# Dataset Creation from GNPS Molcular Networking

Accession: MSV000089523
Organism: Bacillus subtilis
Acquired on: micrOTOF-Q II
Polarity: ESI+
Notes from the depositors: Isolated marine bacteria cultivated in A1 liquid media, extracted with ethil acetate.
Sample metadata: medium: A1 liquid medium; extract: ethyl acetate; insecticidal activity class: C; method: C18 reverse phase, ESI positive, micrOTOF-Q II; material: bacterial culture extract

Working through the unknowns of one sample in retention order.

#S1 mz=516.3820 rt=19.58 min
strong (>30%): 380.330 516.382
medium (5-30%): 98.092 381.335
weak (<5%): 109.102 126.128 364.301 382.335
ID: Best ion formula, uncertain: C35H50NO2+. Class: Steroids and steroid derivatives. Estimated probability 0.86.
Possible structures for C35H49NO2 [M+H]+ (probability): CC1CCC2C(C)C3C(CC4C5CC=C6CC(OC(=O)Cc7ccccc7)CCC6(C)C5CCC43C)N2C1 (in silico): 0.08; CC1CCC2C(C)C3CCC4C(CC5C4CC=C4CC(OC(=O)Cc6ccccc6)CCC45C)C3CN2C1 (in silico): 0.06; something else: 0.86
Peaks: 380.330: C27H42N+; 516.382: C35H50NO2+ precursor

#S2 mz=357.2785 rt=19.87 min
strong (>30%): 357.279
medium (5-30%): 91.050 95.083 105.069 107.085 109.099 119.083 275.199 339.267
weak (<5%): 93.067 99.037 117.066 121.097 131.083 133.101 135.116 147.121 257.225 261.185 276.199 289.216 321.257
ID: Best ion formula, uncertain: C24H37O2+. Estimated probability 0.59.
Peaks: 105.069: C8H9+; 107.085: C8H11+; 109.099: C8H13+; 119.083: C9H11+; 133.101: C10H13+; 135.116: C10H15+; 257.225: C19H29+; 261.185: C17H25O2+; 275.199: C18H27O2+; 289.216: C19H29O2+; 321.257: C24H33+; 339.267: C24H35O+; 357.279: C24H37O2+ precursor

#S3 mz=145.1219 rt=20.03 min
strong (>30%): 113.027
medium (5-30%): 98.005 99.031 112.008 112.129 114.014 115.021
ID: Likely formula C8H16O2 ([M+H]+, ion C8H17O2+). Much of the strong signal is not assigned to this ion.

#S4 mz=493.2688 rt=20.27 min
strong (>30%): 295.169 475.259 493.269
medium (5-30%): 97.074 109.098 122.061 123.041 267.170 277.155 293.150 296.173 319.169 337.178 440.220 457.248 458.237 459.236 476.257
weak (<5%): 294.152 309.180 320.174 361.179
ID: Neutral losses: H2O to 475.259, 2 H2O to 457.248.

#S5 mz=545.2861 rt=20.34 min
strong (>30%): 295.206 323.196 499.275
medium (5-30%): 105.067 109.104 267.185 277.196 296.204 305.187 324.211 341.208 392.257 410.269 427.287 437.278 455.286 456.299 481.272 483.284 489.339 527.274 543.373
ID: Formula candidates: C29H41N2O8+ (score 0.19, explains 82%). Neutral losses: H2O to 527.274, CH2O2 to 499.275.

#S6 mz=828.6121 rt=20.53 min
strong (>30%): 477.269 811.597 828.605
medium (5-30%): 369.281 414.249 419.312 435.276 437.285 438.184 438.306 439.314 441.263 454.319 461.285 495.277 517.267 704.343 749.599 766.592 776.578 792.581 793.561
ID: Neutral losses: 2 H2O to 792.581.

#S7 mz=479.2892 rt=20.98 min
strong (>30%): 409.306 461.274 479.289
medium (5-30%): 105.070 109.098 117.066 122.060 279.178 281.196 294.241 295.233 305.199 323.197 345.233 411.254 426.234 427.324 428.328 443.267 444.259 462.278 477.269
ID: Best ion formula, uncertain: C29H39N2O4+. Estimated probability 0.58.
Possible structures for C29H38N2O4 [M+H]+ (probability): Ikarugamycin, CCC1C(C)CC2C1C=CC1C3CC=CC(=O)NCCCC4NC(=O)C(=C(O)C=CC3CC12)C4=O: 0.38; Isoikarugamycin, CCC1C(C)CC2C1C=CC1C3C=CCC(=O)NCCCC4NC(=O)C(=C(O)C=CC3CC12)C4=O: 0.04; something else: 0.58
Peaks: 105.070: C8H9+; 117.066: C4H9N2O2+; 122.060: C7H8NO+; 294.241: C18H32NO2+; 295.233: C17H31N2O2+; 305.199: C21H25N2+; 345.233: C24H29N2+; 443.267: C29H35N2O2+; 461.274: C29H37N2O3+; 479.289: C29H39N2O4+ precursor

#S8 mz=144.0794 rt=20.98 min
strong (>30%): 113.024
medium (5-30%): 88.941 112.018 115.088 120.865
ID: Formula candidates: C10H10N+ (score 0.68, explains 42%).

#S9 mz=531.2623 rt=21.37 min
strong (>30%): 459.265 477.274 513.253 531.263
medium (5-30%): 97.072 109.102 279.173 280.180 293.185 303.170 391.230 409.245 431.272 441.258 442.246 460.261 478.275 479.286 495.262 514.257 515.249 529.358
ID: Likely formula C29H39ClN2O5 ([M+H]+, ion C29H40ClN2O5+). Estimated probability 0.84.
Possible structures for C29H39ClN2O5 [M+H]+ (probability): Capsimycin D, CCC1C(C)CC2C3CC4C=CC(O)=C5C(=O)NC(CCCNC(=O)C=CCC4C3C(O)C(Cl)C12)C5=O: 0.12; pactamide F, CCC1CC2CC3C4CC=CC(=O)NCCCC5NC(=O)C(=C5O)C(=O)C=CC4CCC3C2C1(O)CCl: 0.11; something else: 0.77
Peaks: 109.102: C8H13+; 280.180: C17H27ClN+; 442.246: C27H37ClNO2+; 460.261: C27H39ClNO3+; 477.274: C29H37N2O4+; 479.286: C29H39N2O4+; 513.253: C29H38ClN2O4+; 531.263: C29H40ClN2O5+ precursor

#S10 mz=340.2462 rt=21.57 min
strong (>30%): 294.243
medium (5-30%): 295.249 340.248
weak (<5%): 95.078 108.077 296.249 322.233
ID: Formula candidates: C19H34NO4+ (score 0.80, explains 67%). If right, neutral C19H33NO4, [M+H]+.

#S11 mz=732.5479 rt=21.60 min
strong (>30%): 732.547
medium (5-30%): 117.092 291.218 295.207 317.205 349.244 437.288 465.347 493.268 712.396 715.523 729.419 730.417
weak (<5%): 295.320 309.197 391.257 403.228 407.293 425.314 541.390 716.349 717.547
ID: Fragments with one fitting formula: 117.092 C6H13O2+.

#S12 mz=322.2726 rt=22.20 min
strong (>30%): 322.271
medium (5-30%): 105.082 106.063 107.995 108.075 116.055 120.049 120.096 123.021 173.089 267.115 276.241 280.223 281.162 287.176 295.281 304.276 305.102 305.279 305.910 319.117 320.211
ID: Best ion formula, uncertain: C20H36NO2+. This scan alone may not settle the call. Much of the strong signal is not assigned to this ion.

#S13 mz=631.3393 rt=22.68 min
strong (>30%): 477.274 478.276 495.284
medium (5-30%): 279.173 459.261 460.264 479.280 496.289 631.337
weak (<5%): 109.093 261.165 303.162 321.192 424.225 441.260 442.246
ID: Formula candidates: C37H47N2O7+ (score 0.18, explains 95%); C30H52N2O10P+ (score 0.09, explains 95%).

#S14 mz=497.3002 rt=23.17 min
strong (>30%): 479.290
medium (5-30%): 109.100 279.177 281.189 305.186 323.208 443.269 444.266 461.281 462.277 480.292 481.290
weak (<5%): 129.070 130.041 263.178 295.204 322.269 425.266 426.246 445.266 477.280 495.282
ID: Likely formula C29H40N2O5 ([M+H]+, ion C29H41N2O5+). Estimated probability 0.72.
Peaks: 109.100: C8H13+; 281.189: C20H25O+; 295.204: C21H27O+; 323.208: C21H27N2O+; 443.269: C29H35N2O2+; 461.281: C29H37N2O3+; 479.290: C29H39N2O4+

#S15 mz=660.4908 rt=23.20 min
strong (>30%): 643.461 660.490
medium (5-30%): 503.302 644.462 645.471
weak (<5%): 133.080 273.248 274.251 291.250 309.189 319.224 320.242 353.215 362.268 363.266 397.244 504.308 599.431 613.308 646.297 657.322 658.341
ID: Tentatively CCCCCCCCCCOCCOCCOCCOCCOCCOCCOCCOCCOCCOCCOCCO or a related isomer (C32H66O12, [M+NH4]+). Class: Organooxygen compounds. Estimated probability 0.55.
Possible structures for C32H66O12 [M+NH4]+ (probability): CCCCCCCCCCOCCOCCOCCOCCOCCOCCOCCOCCOCCOCCOCCO: 0.55; something else: 0.45
Peaks: 274.251: C19H32N+; 291.250: C16H35O4+; 309.189: C14H29O7+; 320.242: C16H34NO5+; 362.268: C22H36NO3+; 503.302: C22H47O12+; 643.461: C32H67O12+; 660.490: C32H70NO12+ precursor
